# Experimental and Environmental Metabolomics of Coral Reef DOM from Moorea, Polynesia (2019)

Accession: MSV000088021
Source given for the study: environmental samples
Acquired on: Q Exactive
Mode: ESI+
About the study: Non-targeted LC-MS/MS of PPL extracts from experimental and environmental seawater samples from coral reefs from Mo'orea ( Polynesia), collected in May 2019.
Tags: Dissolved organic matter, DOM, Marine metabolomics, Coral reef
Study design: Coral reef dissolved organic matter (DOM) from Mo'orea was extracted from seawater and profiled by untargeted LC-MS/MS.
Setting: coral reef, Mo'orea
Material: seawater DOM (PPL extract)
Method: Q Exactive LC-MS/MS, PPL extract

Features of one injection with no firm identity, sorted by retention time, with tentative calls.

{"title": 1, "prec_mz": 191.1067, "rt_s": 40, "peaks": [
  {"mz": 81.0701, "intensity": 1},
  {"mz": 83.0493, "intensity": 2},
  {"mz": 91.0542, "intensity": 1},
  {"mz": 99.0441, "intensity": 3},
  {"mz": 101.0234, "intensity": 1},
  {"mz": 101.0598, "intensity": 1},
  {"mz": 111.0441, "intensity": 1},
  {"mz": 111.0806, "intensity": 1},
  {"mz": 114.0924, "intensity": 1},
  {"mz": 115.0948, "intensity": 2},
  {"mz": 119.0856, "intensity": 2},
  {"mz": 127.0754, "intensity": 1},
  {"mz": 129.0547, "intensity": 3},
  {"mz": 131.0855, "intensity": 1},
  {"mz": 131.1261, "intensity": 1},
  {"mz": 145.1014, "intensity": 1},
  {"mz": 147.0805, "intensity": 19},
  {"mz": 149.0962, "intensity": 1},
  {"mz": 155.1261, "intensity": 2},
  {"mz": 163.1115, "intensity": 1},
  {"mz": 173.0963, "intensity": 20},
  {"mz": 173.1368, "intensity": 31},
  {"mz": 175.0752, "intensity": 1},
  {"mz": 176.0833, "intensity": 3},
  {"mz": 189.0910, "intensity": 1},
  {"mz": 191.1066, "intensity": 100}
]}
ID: Ion C12H15O2+, likely [M+H]+ of C12H14O2; structure open.
Fragment ions: 191.1066 = precursor; 173.0963 = C12H13O+ loss of H2O; 147.0805 = C10H11O+ loss of C2H4O; 145.1014 = C11H13+ loss of CH2O2; 119.0856 = C9H11+ loss of C3H4O2; 111.0806 = C7H11O+ loss of C5H4O; 99.0441 = C5H7O2+ loss of C7H8; 83.0493 = C5H7O+

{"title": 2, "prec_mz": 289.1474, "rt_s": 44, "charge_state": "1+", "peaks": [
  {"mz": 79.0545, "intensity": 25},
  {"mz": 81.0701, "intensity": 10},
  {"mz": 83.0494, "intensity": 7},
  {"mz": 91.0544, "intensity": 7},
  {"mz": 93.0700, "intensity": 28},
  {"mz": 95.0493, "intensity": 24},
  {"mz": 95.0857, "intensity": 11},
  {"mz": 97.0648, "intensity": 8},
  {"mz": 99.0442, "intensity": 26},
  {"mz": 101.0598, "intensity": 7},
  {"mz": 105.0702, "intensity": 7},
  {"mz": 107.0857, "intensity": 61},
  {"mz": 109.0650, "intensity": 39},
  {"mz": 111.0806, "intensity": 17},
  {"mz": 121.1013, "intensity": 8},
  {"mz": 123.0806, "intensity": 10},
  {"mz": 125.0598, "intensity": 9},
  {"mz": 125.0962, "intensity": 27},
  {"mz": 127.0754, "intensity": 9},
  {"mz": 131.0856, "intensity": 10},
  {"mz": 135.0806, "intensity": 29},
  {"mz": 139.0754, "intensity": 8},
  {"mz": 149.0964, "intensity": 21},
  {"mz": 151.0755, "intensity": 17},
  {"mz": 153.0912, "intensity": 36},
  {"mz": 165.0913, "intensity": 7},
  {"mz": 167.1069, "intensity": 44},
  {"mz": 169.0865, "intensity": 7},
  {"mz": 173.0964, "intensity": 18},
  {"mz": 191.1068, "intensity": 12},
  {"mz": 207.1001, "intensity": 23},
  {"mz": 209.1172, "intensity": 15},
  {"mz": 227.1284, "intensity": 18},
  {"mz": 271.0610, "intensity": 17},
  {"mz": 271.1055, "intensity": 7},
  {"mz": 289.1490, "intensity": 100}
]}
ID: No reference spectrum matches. Ranked ion formulas (unconfirmed): C14H25O4S+, score 0.40. Small ions: 139.0754 C8H11O2+, 131.0856 C10H11+, 111.0806 C7H11O+, 109.0650 C7H9O+, 107.0857 C8H11+, 105.0702 C8H9+, 101.0598 C5H9O2+, 99.0442 C5H7O2+, 97.0648 C6H9O+, 95.0857 C7H11+, 95.0493 C6H7O+, 93.0700 C7H9+, 91.0544 C7H7+, 83.0494 C5H7O+, 81.0701 C6H9+, 79.0545 C6H7+.

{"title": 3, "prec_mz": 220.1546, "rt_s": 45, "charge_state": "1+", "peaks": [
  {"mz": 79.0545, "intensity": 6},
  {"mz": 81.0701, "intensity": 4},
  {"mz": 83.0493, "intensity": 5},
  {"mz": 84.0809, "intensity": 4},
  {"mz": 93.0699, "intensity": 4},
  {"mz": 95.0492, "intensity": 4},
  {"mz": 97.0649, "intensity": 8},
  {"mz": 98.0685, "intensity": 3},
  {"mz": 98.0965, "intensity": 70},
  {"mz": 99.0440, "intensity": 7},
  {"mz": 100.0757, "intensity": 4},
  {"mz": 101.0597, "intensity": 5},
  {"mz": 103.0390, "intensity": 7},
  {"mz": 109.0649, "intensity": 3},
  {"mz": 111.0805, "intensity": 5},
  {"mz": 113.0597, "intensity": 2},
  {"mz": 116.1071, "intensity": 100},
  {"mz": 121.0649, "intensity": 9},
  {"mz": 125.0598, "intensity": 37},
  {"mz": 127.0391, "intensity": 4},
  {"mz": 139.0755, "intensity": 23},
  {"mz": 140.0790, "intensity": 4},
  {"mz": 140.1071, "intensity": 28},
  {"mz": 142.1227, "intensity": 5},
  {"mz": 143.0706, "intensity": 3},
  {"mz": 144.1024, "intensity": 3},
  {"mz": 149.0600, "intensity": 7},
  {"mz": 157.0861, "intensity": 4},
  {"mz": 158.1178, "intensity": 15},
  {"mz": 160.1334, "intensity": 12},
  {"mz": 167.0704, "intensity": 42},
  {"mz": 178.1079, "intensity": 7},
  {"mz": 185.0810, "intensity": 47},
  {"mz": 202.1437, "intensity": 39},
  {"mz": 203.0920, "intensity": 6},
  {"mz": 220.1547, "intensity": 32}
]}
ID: Ion formula probably C10H22NO4+.
Fragment ions: 220.1547 = precursor; 202.1437 = C10H20NO3+ loss of H2O; 178.1079 = C7H16NO4+ loss of C3H6; 160.1334 = C8H18NO2+ loss of C2H4O2; 158.1178 = C8H16NO2+ loss of C2H6O2; 142.1227 = C8H16NO+ loss of C2H6O3; 140.1071 = C8H14NO+ loss of C2H8O3; 139.0755 = C8H11O2+ loss of C2H11NO2; 116.1071 = C6H14NO+; 111.0805 = C7H11O+; 103.0390 = C4H7O3+; 101.0597 = C5H9O2+; 99.0440 = C5H7O2+; 98.0965 = C6H12N+; 97.0649 = C6H9O+; 95.0492 = C6H7O+; 83.0493 = C5H7O+; 81.0701 = C6H9+; 79.0545 = C6H7+

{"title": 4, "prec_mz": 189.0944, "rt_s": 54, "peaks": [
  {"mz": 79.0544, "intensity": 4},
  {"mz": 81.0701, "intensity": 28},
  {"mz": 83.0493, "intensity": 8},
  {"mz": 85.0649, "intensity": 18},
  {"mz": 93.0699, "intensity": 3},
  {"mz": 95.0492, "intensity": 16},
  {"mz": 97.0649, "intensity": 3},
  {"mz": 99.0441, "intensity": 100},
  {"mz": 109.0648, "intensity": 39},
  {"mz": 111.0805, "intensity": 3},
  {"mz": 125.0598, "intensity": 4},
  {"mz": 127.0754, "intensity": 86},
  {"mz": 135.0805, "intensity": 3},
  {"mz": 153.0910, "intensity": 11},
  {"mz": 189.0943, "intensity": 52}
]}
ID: Ion formula probably C9H17O2S+.
Fragment ions: 189.0943 = precursor; 109.0648 = C7H9O+ loss of C2H8OS; 99.0441 = C5H7O2+ loss of C4H10S; 95.0492 = C6H7O+ loss of C3H10OS; 85.0649 = C5H9O+; 83.0493 = C5H7O+; 81.0701 = C6H9+; 79.0544 = C6H7+

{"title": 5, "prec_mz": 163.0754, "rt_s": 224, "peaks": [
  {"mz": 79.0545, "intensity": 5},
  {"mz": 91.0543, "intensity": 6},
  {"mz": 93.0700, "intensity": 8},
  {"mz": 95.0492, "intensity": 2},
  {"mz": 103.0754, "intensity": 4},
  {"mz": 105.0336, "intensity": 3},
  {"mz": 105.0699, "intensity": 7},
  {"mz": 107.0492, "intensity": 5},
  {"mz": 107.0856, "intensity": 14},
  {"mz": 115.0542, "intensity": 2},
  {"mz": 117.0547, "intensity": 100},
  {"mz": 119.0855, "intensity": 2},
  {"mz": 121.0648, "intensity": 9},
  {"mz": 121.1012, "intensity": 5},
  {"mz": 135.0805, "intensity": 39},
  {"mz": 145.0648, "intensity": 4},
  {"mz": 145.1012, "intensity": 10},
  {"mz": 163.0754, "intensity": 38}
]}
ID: The ion is C10H11O2+. Some main peaks are unassigned, so the spectrum may be mixed.

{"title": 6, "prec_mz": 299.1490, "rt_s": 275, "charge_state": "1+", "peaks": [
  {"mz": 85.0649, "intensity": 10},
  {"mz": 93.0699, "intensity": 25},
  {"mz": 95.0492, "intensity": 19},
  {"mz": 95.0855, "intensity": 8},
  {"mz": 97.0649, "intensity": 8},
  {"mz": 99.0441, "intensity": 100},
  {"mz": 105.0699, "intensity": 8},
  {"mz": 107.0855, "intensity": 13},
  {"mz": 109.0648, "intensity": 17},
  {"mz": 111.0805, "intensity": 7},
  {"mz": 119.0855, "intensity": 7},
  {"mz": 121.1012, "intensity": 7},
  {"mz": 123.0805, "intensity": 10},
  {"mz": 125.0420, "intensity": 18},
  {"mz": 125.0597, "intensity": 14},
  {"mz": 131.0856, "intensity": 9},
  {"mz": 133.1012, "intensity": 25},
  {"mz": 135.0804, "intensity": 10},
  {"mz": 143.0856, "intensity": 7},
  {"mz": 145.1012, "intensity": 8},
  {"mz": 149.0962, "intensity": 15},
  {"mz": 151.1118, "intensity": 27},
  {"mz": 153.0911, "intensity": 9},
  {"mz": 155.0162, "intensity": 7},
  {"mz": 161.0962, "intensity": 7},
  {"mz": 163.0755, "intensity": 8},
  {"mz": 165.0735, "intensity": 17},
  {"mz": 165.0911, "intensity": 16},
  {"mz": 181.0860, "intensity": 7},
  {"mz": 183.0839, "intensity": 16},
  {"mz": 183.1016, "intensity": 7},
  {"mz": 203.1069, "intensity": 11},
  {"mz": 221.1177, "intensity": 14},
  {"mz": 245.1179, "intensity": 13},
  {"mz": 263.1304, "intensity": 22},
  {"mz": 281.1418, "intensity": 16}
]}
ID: Ion C15H23O6+, likely [M+H]+ of C15H22O6; structure open.
Fragment ions: 245.1179 = C15H17O3+ loss of 3 H2O; 221.1177 = C13H17O3+ loss of C2H6O3; 203.1069 = C13H15O2+ loss of C2H8O4; 183.1016 = C10H15O3+; 181.0860 = C10H13O3+; 163.0755 = C10H11O2+; 161.0962 = C11H13O+; 151.1118 = C10H15O+; 145.1012 = C11H13+; 143.0856 = C11H11+; 131.0856 = C10H11+; 119.0855 = C9H11+; 111.0805 = C7H11O+; 109.0648 = C7H9O+; 107.0855 = C8H11+; 105.0699 = C8H9+; 99.0441 = C5H7O2+; 97.0649 = C6H9O+; 95.0855 = C7H11+; 95.0492 = C6H7O+; 93.0699 = C7H9+; 85.0649 = C5H9O+

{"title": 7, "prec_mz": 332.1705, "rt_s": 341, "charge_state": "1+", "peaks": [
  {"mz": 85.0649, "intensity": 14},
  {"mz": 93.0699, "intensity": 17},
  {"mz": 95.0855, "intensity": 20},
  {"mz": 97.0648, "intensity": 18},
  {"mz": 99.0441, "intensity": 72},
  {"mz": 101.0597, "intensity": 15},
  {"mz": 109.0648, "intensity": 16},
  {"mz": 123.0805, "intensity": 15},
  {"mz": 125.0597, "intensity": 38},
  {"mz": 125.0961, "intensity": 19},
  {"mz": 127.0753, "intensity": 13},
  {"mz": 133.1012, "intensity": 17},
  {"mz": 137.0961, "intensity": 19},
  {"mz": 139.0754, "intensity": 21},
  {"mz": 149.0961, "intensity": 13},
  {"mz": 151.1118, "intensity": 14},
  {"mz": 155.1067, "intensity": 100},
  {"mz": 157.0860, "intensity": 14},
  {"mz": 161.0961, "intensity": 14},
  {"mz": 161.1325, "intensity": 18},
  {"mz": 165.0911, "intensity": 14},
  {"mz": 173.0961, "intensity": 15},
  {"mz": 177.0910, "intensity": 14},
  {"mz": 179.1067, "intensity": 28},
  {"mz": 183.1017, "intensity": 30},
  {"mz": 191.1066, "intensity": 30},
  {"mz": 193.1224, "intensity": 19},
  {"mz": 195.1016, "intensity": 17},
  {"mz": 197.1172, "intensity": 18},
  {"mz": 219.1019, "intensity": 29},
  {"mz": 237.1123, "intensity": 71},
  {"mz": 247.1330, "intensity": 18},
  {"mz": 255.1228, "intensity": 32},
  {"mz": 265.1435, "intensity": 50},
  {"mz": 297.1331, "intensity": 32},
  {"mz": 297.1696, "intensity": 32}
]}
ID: Ion C15H26NO7+, likely [M+NH4]+ of C15H22O7; structure open.
Fragment ions: 297.1331 = C15H21O6+ loss of H2O + NH3; 255.1228 = C13H19O5+ loss of C2H7NO2; 237.1123 = C13H17O4+ loss of C2H9NO3; 219.1019 = C13H15O3+; 197.1172 = C11H17O3+; 195.1016 = C11H15O3+; 193.1224 = C12H17O2+; 191.1066 = C12H15O2+; 183.1017 = C10H15O3+; 179.1067 = C11H15O2+; 177.0910 = C11H13O2+; 173.0961 = C12H13O+; 161.1325 = C12H17+; 161.0961 = C11H13O+; 157.0860 = C8H13O3+; 155.1067 = C9H15O2+; 151.1118 = C10H15O+; 139.0754 = C8H11O2+; 109.0648 = C7H9O+; 101.0597 = C5H9O2+; 99.0441 = C5H7O2+; 97.0648 = C6H9O+; 95.0855 = C7H11+; 93.0699 = C7H9+; 85.0649 = C5H9O+

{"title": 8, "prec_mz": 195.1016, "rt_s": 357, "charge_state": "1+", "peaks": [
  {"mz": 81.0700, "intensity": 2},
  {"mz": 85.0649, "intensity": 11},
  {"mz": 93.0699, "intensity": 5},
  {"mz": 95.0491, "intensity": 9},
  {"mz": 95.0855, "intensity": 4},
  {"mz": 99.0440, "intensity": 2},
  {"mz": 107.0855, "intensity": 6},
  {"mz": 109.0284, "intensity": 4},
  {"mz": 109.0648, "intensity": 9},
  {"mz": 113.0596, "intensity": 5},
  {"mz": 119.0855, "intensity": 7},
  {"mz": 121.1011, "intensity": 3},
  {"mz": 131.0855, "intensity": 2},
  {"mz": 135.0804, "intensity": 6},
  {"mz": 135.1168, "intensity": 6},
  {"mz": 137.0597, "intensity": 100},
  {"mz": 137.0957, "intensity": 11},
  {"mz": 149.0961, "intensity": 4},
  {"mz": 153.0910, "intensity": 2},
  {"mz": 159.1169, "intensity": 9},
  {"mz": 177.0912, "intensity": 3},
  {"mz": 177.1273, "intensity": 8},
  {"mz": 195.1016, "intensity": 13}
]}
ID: The ion is C11H15O3+. A better scan would help confirm this.
Fragment ions: 195.1016 = precursor; 137.0597 = C8H9O2+ loss of C3H6O; 119.0855 = C9H11+ loss of C2H4O3; 113.0596 = C6H9O2+ loss of C5H6O; 109.0648 = C7H9O+ loss of C4H6O2; 107.0855 = C8H11+ loss of C3H4O3; 95.0491 = C6H7O+; 93.0699 = C7H9+; 85.0649 = C5H9O+
